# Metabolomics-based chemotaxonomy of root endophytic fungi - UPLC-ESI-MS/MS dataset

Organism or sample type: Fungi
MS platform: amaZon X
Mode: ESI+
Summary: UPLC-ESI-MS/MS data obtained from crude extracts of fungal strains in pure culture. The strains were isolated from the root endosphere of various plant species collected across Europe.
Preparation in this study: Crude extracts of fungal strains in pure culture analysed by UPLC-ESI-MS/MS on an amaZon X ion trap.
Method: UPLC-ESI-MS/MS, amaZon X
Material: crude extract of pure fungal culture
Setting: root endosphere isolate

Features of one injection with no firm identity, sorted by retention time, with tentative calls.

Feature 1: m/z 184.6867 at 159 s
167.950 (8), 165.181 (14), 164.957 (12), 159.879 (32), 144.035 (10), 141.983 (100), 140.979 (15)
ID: Likely inorganic or metal-containing ion.

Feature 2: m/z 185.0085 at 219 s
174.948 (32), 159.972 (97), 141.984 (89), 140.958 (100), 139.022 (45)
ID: Likely inorganic or metal-containing ion.

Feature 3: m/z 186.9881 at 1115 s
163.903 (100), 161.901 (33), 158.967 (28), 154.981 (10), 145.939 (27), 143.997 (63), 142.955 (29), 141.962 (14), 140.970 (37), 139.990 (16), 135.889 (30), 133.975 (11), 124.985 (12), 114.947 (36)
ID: Likely inorganic or metal-containing ion.

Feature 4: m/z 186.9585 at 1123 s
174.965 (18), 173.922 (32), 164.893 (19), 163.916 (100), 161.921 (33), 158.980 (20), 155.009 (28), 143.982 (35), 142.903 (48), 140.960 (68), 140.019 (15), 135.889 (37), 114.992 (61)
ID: Likely inorganic or metal-containing ion.

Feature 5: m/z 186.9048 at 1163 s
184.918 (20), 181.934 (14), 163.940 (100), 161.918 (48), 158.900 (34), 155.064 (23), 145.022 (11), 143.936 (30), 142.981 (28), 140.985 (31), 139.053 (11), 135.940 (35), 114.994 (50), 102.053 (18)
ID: Likely inorganic or metal-containing ion.
